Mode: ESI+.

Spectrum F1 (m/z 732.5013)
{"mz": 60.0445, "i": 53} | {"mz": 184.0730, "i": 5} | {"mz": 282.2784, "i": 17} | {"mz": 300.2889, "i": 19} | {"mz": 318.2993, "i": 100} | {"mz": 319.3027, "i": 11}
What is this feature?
Small ions: 60.0445 C2H6NO+. Tentative formulas, best first: C42H70NO9+ 0.34. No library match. Eluted at 6.0 min.

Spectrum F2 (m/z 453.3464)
{"mz": 67.0542, "i": 12} (C5H7+) | {"mz": 81.0697, "i": 17} (C6H9+) | {"mz": 95.0853, "i": 17} (C7H11+) | {"mz": 109.1010, "i": 6} (C8H13+) | {"mz": 123.1165, "i": 5} (C9H15+) | {"mz": 137.1322, "i": 4} (C10H17+) | {"mz": 175.1226, "i": 100} (C11H15N2+) | {"mz": 176.1261, "i": 7} | {"mz": 279.2312, "i": 9} (C18H31O2+)
Annotation?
Best ion formula, uncertain: C29H45N2O2+. (p = 0.82). Eluted at 6.3 min.

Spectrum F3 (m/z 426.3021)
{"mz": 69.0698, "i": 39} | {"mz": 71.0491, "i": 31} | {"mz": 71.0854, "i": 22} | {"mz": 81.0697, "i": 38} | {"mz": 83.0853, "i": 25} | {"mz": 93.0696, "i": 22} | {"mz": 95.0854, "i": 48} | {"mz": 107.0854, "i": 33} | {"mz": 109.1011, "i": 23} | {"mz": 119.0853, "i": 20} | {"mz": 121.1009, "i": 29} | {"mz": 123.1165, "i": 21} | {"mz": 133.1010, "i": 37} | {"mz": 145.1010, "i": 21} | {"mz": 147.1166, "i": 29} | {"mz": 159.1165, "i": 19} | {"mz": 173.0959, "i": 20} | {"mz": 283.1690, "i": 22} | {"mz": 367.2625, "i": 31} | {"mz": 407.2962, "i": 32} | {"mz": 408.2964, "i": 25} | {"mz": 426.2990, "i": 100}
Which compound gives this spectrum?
Small ions: 159.1165 C12H15+, 147.1166 C11H15+, 145.1010 C11H13+, 123.1165 C9H15+, 119.0853 C9H11+, 109.1011 C8H13+, 107.0854 C8H11+, 95.0854 C7H11+, 93.0696 C7H9+, 83.0853 C6H11+, 81.0697 C6H9+, 71.0854 C5H11+, 71.0491 C4H7O+, 69.0698 C5H9+. Tentative formulas, best first: C24H44NO3S+ 0.45. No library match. Eluted at 6.0 min.

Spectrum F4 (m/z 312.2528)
{"mz": 56.0497, "i": 8} | {"mz": 57.0701, "i": 8} (C4H9+) | {"mz": 67.0542, "i": 16} (C5H7+) | {"mz": 69.0698, "i": 20} (C5H9+) | {"mz": 79.0541, "i": 10} (C6H7+) | {"mz": 81.0697, "i": 24} (C6H9+) | {"mz": 83.0854, "i": 13} (C6H11+) | {"mz": 86.0599, "i": 75} | {"mz": 93.0698, "i": 12} (C7H9+) | {"mz": 95.0854, "i": 23} (C7H11+) | {"mz": 97.1010, "i": 10} (C7H13+) | {"mz": 105.0697, "i": 8} (C8H9+) | {"mz": 107.0853, "i": 8} (C8H11+) | {"mz": 109.1010, "i": 14} (C8H13+) | {"mz": 121.1009, "i": 8} | {"mz": 123.1166, "i": 10} (C9H15+) | {"mz": 133.1009, "i": 11} | {"mz": 147.1165, "i": 10} (C11H15+) | {"mz": 264.2680, "i": 11} | {"mz": 276.2679, "i": 10} | {"mz": 294.2785, "i": 100} | {"mz": 295.2817, "i": 10}
Annotation?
The ion is C18H34NO3+. (p = 0.98). Eluted at 6.2 min.

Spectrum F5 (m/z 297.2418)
{"mz": 67.0542, "i": 29} (C5H7+) | {"mz": 69.0698, "i": 14} (C5H9+) | {"mz": 71.0854, "i": 11} (C5H11+) | {"mz": 72.0443, "i": 100} | {"mz": 81.0697, "i": 74} (C6H9+) | {"mz": 83.0853, "i": 13} (C6H11+) | {"mz": 85.0647, "i": 13} (C5H9O+) | {"mz": 93.0697, "i": 12} (C7H9+) | {"mz": 95.0853, "i": 77} (C7H11+) | {"mz": 97.1011, "i": 12} (C7H13+) | {"mz": 99.0802, "i": 23} (C6H11O+) | {"mz": 107.0853, "i": 13} (C8H11+) | {"mz": 109.1010, "i": 45} (C8H13+) | {"mz": 121.1009, "i": 16} | {"mz": 123.1166, "i": 22} (C9H15+) | {"mz": 135.1167, "i": 12} (C10H15+) | {"mz": 137.1322, "i": 10} (C10H17+) | {"mz": 147.1165, "i": 13} (C11H15+) | {"mz": 149.1320, "i": 9} (C11H17+) | {"mz": 256.2625, "i": 11} | {"mz": 261.2207, "i": 11} (C18H29O+ (2 H2O lost)) | {"mz": 279.2312, "i": 43} (C18H31O2+ (H2O lost))
What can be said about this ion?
The ion is C18H33O3+. (p = 1.00). Eluted at 6.2 min.

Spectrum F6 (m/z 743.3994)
{"mz": 107.0489, "i": 5} (C7H7O+) | {"mz": 121.0645, "i": 4} (C8H9O+) | {"mz": 135.0802, "i": 29} (C9H11O+) | {"mz": 136.0752, "i": 6} (C8H10NO+) | {"mz": 164.1066, "i": 100} (C10H14NO+) | {"mz": 165.1101, "i": 5} | {"mz": 178.0861, "i": 4} | {"mz": 192.1015, "i": 94} (C11H14NO2+) | {"mz": 193.1050, "i": 6} | {"mz": 220.0964, "i": 30} (C12H14NO3+) | {"mz": 235.1435, "i": 6} (C13H19N2O2+) | {"mz": 263.1385, "i": 6} (C14H19N2O3+) | {"mz": 306.2786, "i": 6} (C20H36NO+) | {"mz": 308.2939, "i": 4} (C20H38NO+) | {"mz": 355.1649, "i": 3} | {"mz": 395.2318, "i": 17} (C24H31N2O3+) | {"mz": 396.2351, "i": 3} | {"mz": 423.2267, "i": 22} (C25H31N2O4+) | {"mz": 424.2294, "i": 3} | {"mz": 512.2743, "i": 10} (C28H38N3O6+) | {"mz": 601.5161, "i": 3}
What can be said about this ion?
Best ion formula, uncertain: C42H55N4O8+. (p = 0.78). Eluted at 6.0 min.

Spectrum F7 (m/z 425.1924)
{"mz": 67.0542, "i": 9} (C5H7+) | {"mz": 69.0698, "i": 19} (C5H9+) | {"mz": 71.0490, "i": 13} (C4H7O+) | {"mz": 71.0854, "i": 9} (C5H11+) | {"mz": 81.0697, "i": 17} (C6H9+) | {"mz": 83.0854, "i": 10} (C6H11+) | {"mz": 93.0697, "i": 9} (C7H9+) | {"mz": 95.0854, "i": 20} (C7H11+) | {"mz": 107.0853, "i": 13} (C8H11+) | {"mz": 109.1010, "i": 11} (C8H13+) | {"mz": 121.1009, "i": 11} | {"mz": 173.0959, "i": 11} (C12H13O+) | {"mz": 265.1584, "i": 25} (C19H21O+) | {"mz": 310.1169, "i": 61} (C17H19NaO4+•) | {"mz": 353.1713, "i": 12} (C20H26NaO4+ (C3H4O2 lost)) | {"mz": 363.1560, "i": 26} (C21H24NaO4+ (C2H6O2 lost)) | {"mz": 367.2629, "i": 12} | {"mz": 381.1663, "i": 100} (C21H26NaO5+ (C2H4O lost)) | {"mz": 382.1701, "i": 13} | {"mz": 407.1823, "i": 39} (C23H28NaO5+ (H2O lost)) | {"mz": 407.2984, "i": 16} | {"mz": 425.1877, "i": 42} (C23H30NaO6+ precursor)
Annotation?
Likely formula C23H30O6 ([M+Na]+, ion C23H30NaO6+). (p = 0.77). Eluted at 6.1 min.

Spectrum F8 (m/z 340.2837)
{"mz": 62.0601, "i": 97} (C2H8NO+) | {"mz": 67.0542, "i": 5} (C5H7+) | {"mz": 69.0698, "i": 5} (C5H9+) | {"mz": 71.0854, "i": 16} (C5H11+) | {"mz": 72.0443, "i": 12} (C3H6NO+) | {"mz": 81.0697, "i": 11} (C6H9+) | {"mz": 83.0853, "i": 5} (C6H11+) | {"mz": 93.0696, "i": 4} (C7H9+) | {"mz": 95.0853, "i": 13} (C7H11+) | {"mz": 99.0802, "i": 15} (C6H11O+) | {"mz": 107.0853, "i": 6} (C8H11+) | {"mz": 109.1010, "i": 6} (C8H13+) | {"mz": 119.0853, "i": 6} (C9H11+) | {"mz": 121.1010, "i": 7} | {"mz": 135.1165, "i": 6} (C10H15+) | {"mz": 147.1165, "i": 14} (C11H15+) | {"mz": 279.2318, "i": 7} (C18H31O2+ (C2H7NO lost)) | {"mz": 298.2735, "i": 5} (C18H36NO2+ (C2H2O lost)) | {"mz": 322.2733, "i": 100} (C20H36NO2+ (H2O lost)) | {"mz": 323.2583, "i": 5} (C20H35O3+ (NH3 lost)) | {"mz": 323.2768, "i": 9} | {"mz": 340.2838, "i": 54} (C20H38NO3+ precursor)
Which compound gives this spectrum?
Likely formula C20H37NO3 ([M+H]+, ion C20H38NO3+). Likely class: Organonitrogen compounds. (p = 0.92). Eluted at 6.1 min.

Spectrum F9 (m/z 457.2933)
{"mz": 60.0446, "i": 57} | {"mz": 69.0699, "i": 71} (C5H9+) | {"mz": 71.0491, "i": 100} (C4H7O+) | {"mz": 71.0855, "i": 30} (C5H11+) | {"mz": 81.0697, "i": 71} (C6H9+) | {"mz": 83.0854, "i": 54} (C6H11+) | {"mz": 93.0699, "i": 25} (C7H9+) | {"mz": 95.0854, "i": 69} (C7H11+) | {"mz": 107.0854, "i": 52} (C8H11+) | {"mz": 109.1010, "i": 34} (C8H13+) | {"mz": 119.0853, "i": 54} (C9H11+) | {"mz": 121.1010, "i": 36} | {"mz": 123.1166, "i": 44} (C9H15+) | {"mz": 135.1165, "i": 29} (C10H15+) | {"mz": 147.1164, "i": 27} (C11H15+) | {"mz": 163.1478, "i": 26} (C12H19+) | {"mz": 189.0911, "i": 32} (C12H13O2+) | {"mz": 318.2997, "i": 73} | {"mz": 421.2752, "i": 45} | {"mz": 439.1726, "i": 53} | {"mz": 439.2838, "i": 58} (C28H39O4+ (H2O lost)) | {"mz": 457.2922, "i": 89} (C28H41O5+ precursor)
Annotation?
Best ion formula, uncertain: C28H41O5+. (p = 0.86). Eluted at 6.3 min.

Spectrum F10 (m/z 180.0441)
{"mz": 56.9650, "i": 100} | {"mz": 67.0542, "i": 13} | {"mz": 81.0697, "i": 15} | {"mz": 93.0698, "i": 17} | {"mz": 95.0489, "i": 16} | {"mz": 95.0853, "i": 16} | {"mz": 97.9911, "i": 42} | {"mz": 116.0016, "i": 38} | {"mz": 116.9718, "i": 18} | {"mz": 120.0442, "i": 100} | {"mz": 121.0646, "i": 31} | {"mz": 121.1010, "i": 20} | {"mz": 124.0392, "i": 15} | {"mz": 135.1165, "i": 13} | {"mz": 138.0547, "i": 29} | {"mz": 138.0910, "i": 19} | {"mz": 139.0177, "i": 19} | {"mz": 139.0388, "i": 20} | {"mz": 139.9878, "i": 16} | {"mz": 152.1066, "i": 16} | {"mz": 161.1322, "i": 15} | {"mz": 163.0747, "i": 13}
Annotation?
Small ions: 67.0542 C5H7+. No formula scored well. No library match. Eluted at 6.3 min.

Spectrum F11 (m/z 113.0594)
{"mz": 67.0542, "i": 3} (C5H7+ (CH2O2 lost)) | {"mz": 69.0334, "i": 60} (C4H5O+ (C2H4O lost)) | {"mz": 69.0697, "i": 3} (C5H9+ (CO2 lost)) | {"mz": 70.0288, "i": 3} | {"mz": 79.0541, "i": 5} | {"mz": 96.0806, "i": 7} | {"mz": 113.0595, "i": 100} (C6H9O2+ precursor)
Annotation?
Tentatively (Hydroxyethyl)methacrylate, C=C(C)C(=O)OCCO (C6H10O3, [M+H-H2O]+). (p = 0.67). Eluted at 6.0 min.
Chance of each structure for C6H10O3 [M+H-H2O]+: (Hydroxyethyl)methacrylate, C=C(C)C(=O)OCCO 0.67; other 0.33

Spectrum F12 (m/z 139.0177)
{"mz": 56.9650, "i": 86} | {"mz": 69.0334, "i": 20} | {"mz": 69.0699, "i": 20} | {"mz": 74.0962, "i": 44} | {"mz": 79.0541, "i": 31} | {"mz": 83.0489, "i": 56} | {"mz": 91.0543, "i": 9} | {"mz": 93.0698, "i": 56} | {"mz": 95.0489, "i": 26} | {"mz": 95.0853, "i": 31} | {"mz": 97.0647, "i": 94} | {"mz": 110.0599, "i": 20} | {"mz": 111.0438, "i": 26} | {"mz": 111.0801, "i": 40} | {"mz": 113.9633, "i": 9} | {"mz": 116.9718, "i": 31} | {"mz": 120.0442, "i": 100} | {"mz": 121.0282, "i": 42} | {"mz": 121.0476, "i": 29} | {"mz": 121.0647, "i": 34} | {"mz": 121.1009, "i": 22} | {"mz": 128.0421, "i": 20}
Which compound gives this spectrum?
Probably not a sample metabolite as such: calcium adduct ion, CaC4H7N2O+. A better scan would help confirm this. (p = 0.77). Eluted at 6.4 min.

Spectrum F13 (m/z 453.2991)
{"mz": 69.0698, "i": 42} (C5H9+) | {"mz": 71.0491, "i": 86} (C4H7O+) | {"mz": 71.0854, "i": 35} (C5H11+) | {"mz": 81.0698, "i": 50} (C6H9+) | {"mz": 83.0854, "i": 48} (C6H11+) | {"mz": 95.0853, "i": 39} (C7H11+) | {"mz": 107.0853, "i": 42} (C8H11+) | {"mz": 109.1008, "i": 26} (C8H13+) | {"mz": 111.0801, "i": 30} (C7H11O+) | {"mz": 113.0595, "i": 47} (C6H9O2+) | {"mz": 121.1010, "i": 32} | {"mz": 123.1166, "i": 37} (C9H15+) | {"mz": 133.1010, "i": 21} | {"mz": 201.0907, "i": 47} (C13H13O2+) | {"mz": 203.1063, "i": 100} (C13H15O2+) | {"mz": 211.1118, "i": 21} (C15H15O+) | {"mz": 229.1217, "i": 34} (C15H17O2+) | {"mz": 239.1064, "i": 25} (C16H15O2+) | {"mz": 425.2666, "i": 26} (C27H37O4+ (C2H4 lost)) | {"mz": 435.2412, "i": 61} | {"mz": 435.2951, "i": 25} | {"mz": 453.3007, "i": 50} (C29H41O4+ precursor)
What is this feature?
Best ion formula, uncertain: C29H41O4+. (p = 0.59). Eluted at 6.2 min.
Chance of each structure for C29H40O4 [M+H]+: dihydrocelastrol, Cc1c(O)c(O)cc2c1CC=C1C2(C)CCC2(C)C3CC(C)(C(=O)O)CCC3(C)CCC12C 0.35; other 0.65

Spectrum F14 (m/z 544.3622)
{"mz": 69.0698, "i": 12} (C5H9+) | {"mz": 74.0235, "i": 13} (C2H4NO2+) | {"mz": 83.0853, "i": 4} | {"mz": 88.0391, "i": 28} (C3H6NO2+) | {"mz": 116.0340, "i": 19} (C4H6NO3+) | {"mz": 134.0445, "i": 100} (C4H8NO4+)
Which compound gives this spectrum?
Best ion formula, uncertain: C32H50NO6+. A better scan would help confirm this. (p = 0.76). Eluted at 6.3 min.

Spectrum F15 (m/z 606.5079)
{"mz": 56.0497, "i": 4} | {"mz": 57.0701, "i": 3} | {"mz": 67.0543, "i": 3} | {"mz": 69.0699, "i": 7} (C5H9+) | {"mz": 79.0541, "i": 3} | {"mz": 81.0698, "i": 7} (C6H9+) | {"mz": 83.0854, "i": 5} (C6H11+) | {"mz": 86.0599, "i": 41} | {"mz": 95.0854, "i": 10} (C7H11+) | {"mz": 97.1011, "i": 4} (C7H13+) | {"mz": 105.0698, "i": 4} (C8H9+) | {"mz": 107.0855, "i": 4} | {"mz": 109.1011, "i": 7} (C8H13+) | {"mz": 133.1009, "i": 6} | {"mz": 147.1166, "i": 5} (C11H15+) | {"mz": 259.2415, "i": 5} (C19H31+) | {"mz": 264.2682, "i": 6} (C18H34N+) | {"mz": 276.2682, "i": 5} (C19H34N+) | {"mz": 294.2785, "i": 100} (C19H36NO+) | {"mz": 295.2818, "i": 9} | {"mz": 312.2891, "i": 20} (C19H38NO2+) | {"mz": 385.2730, "i": 6}
Identity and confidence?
Best ion formula, uncertain: C37H68NO5+. The call may need more than this one scan. (p = 0.52). Eluted at 6.1 min.

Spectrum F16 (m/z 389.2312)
{"mz": 81.0697, "i": 18} (C6H9+) | {"mz": 95.0489, "i": 26} (C6H7O+) | {"mz": 105.0697, "i": 17} (C8H9+) | {"mz": 107.0853, "i": 18} (C8H11+) | {"mz": 109.1010, "i": 73} (C8H13+) | {"mz": 119.0853, "i": 21} (C9H11+) | {"mz": 123.0437, "i": 30} (C7H7O2+) | {"mz": 133.1009, "i": 19} | {"mz": 141.0543, "i": 43} (C7H9O3+) | {"mz": 145.1009, "i": 17} (C11H13+) | {"mz": 147.1165, "i": 36} (C11H15+) | {"mz": 187.1477, "i": 16} (C14H19+) | {"mz": 188.1554, "i": 14} (C14H20+•) | {"mz": 189.1633, "i": 38} (C14H21+) | {"mz": 203.1062, "i": 15} (C13H15O2+) | {"mz": 221.1167, "i": 41} (C13H17O3+) | {"mz": 247.1319, "i": 18} (C15H19O3+) | {"mz": 273.1479, "i": 25} (C17H21O3+) | {"mz": 293.1893, "i": 15} (C21H25O+ (C2H8O4 lost)) | {"mz": 311.1994, "i": 29} (C21H27O2+ (C2H6O3 lost)) | {"mz": 329.2102, "i": 100} (C21H29O3+ (C2H4O2 lost)) | {"mz": 330.2136, "i": 15}
What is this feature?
Likely formula C23H32O5 ([M+H]+, ion C23H33O5+). Likely class: Prenol lipids. (p = 0.89). Eluted at 6.3 min.
Chance of each structure for C23H32O5 [M+H]+: Tricycloalternarene b, CC(=O)OCC(C)=CCCC(C)C1=CCC2(C)OC3=C(CC12)C(=O)C(O)CC3 0.11; CC(=O)OC(C)(C)C=CCC(C)C1=CCC2(C)OC3=C(CC12)C(=O)C(O)CC3 (in silico) 0.04; CC(=O)OCC(C)=CCCC(C)C1=CCC2(C)OC3=C(CC12)C(=O)CCC3O (in silico) 0.04; other 0.81

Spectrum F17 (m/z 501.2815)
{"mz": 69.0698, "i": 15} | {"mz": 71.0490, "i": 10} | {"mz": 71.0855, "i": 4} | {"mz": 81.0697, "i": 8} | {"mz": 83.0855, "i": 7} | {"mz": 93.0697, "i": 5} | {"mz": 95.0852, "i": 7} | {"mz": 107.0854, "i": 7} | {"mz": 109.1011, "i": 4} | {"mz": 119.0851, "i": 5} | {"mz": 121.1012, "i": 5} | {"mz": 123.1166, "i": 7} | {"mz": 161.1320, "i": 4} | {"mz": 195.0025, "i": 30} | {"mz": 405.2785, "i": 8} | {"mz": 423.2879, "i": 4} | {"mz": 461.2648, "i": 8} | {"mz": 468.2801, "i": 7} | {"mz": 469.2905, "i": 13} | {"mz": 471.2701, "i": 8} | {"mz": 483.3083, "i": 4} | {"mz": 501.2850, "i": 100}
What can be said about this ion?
Losses from the precursor: CH2O to 471.2701. Small ions: 161.1320 C12H17+, 123.1166 C9H15+, 119.0851 C9H11+, 109.1011 C8H13+, 107.0854 C8H11+, 95.0852 C7H11+, 93.0697 C7H9+, 83.0855 C6H11+, 81.0697 C6H9+, 71.0855 C5H11+, 71.0490 C4H7O+, 69.0698 C5H9+. No formula scored well. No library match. Eluted at 6.0 min.

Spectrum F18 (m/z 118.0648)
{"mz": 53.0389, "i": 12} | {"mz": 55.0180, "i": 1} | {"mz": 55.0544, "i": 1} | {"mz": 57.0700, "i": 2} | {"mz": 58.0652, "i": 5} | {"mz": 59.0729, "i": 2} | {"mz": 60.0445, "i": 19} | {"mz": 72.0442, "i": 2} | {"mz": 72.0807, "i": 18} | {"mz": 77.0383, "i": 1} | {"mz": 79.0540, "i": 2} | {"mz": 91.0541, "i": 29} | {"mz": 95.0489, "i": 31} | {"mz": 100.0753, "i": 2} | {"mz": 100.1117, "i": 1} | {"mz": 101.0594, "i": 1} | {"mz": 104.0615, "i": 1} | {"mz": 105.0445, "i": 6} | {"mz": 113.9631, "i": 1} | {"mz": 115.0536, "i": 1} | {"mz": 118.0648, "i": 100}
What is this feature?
Best ion formula, uncertain: C8H8N+. Eluted at 6.0 min.

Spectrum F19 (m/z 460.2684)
{"mz": 69.0334, "i": 5} (C4H5O+) | {"mz": 69.0698, "i": 6} (C5H9+) | {"mz": 71.0490, "i": 14} (C4H7O+) | {"mz": 71.0854, "i": 4} | {"mz": 81.0697, "i": 6} (C6H9+) | {"mz": 83.0853, "i": 4} | {"mz": 93.0696, "i": 4} (C7H9+) | {"mz": 95.0853, "i": 6} (C7H11+) | {"mz": 107.0853, "i": 9} (C8H11+) | {"mz": 109.1010, "i": 4} | {"mz": 119.0853, "i": 100} (C9H11+) | {"mz": 120.0885, "i": 5} | {"mz": 123.1164, "i": 4} (C9H15+) | {"mz": 129.0542, "i": 3} | {"mz": 135.0801, "i": 28} (C9H11O+) | {"mz": 135.1164, "i": 3} | {"mz": 189.0910, "i": 4} | {"mz": 281.1350, "i": 3} | {"mz": 415.2099, "i": 6} (C24H31O6+ (C2H7N lost)) | {"mz": 423.2870, "i": 4} | {"mz": 441.2999, "i": 4}
Which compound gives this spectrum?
Best ion formula, uncertain: C26H38NO6+. A better scan would help confirm this. (p = 0.74). Eluted at 6.0 min.

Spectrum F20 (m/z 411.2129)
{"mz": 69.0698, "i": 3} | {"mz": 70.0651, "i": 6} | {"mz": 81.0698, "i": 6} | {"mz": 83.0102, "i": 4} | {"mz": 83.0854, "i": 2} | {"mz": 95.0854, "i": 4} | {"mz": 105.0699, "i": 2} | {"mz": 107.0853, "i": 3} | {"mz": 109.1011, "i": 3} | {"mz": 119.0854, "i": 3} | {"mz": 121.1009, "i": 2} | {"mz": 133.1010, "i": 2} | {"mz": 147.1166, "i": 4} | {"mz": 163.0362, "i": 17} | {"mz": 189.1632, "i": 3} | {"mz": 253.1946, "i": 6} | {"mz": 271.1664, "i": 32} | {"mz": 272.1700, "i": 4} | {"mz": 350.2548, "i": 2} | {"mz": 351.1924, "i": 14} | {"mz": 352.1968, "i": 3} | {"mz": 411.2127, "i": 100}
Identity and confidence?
Losses from the precursor: C2H4O2 to 351.1924. Small ions: 147.1166 C11H15+, 119.0854 C9H11+, 109.1011 C8H13+, 107.0853 C8H11+, 105.0699 C8H9+, 95.0854 C7H11+, 83.0854 C6H11+, 81.0698 C6H9+, 70.0651 C4H8N+, 69.0698 C5H9+. Often a marker: 70.0651 (proline immonium); isomers are possible. No formula scored well. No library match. Eluted at 6.2 min.

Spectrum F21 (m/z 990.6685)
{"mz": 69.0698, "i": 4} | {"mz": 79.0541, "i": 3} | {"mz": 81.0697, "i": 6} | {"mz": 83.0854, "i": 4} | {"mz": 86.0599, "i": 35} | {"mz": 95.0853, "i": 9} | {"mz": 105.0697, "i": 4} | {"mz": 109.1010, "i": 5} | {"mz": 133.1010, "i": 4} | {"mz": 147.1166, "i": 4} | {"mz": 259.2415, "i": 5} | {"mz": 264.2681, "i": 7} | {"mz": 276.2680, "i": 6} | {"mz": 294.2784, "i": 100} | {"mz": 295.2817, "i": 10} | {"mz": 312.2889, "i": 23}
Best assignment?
Small ions: 109.1010 C8H13+, 95.0853 C7H11+, 86.0599 C4H8NO+, 81.0697 C6H9+. No formula scored well. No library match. Eluted at 6.1 min.

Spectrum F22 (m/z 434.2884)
{"mz": 81.0697, "i": 23} (C6H9+) | {"mz": 95.0854, "i": 21} (C7H11+) | {"mz": 105.0697, "i": 13} (C8H9+) | {"mz": 107.0854, "i": 20} (C8H11+) | {"mz": 109.1010, "i": 43} (C8H13+) | {"mz": 111.0802, "i": 13} (C7H11O+) | {"mz": 119.0853, "i": 23} (C9H11+) | {"mz": 121.1008, "i": 13} | {"mz": 133.1009, "i": 16} | {"mz": 141.0544, "i": 16} (C7H9O3+) | {"mz": 145.1008, "i": 14} (C11H13+) | {"mz": 147.1165, "i": 22} (C11H15+) | {"mz": 161.1323, "i": 13} (C12H17+) | {"mz": 187.1479, "i": 13} (C14H19+) | {"mz": 189.1633, "i": 25} (C14H21+) | {"mz": 203.1061, "i": 15} (C13H15O2+) | {"mz": 221.1163, "i": 25} (C13H17O3+) | {"mz": 273.1470, "i": 13} (C17H21O3+) | {"mz": 311.1994, "i": 18} | {"mz": 329.2102, "i": 100} (C21H29O3+) | {"mz": 330.2135, "i": 12} | {"mz": 391.1288, "i": 13}
Annotation?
Likely formula C25H36O5 ([M+NH4]+, ion C25H40NO5+). Likely class: Prenol lipids. (p = 0.89). Eluted at 6.3 min.

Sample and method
Source: Alternaria
Mass spectrometer: Q Exactive
Preparation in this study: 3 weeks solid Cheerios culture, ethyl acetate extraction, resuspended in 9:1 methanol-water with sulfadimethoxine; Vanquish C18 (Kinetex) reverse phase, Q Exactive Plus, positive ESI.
Extract: ethyl acetate
Time: 3 weeks
Method: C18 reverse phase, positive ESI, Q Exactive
Material: fungal culture extract
Data set: Chemical and Genetic Fungal Diversity
Repository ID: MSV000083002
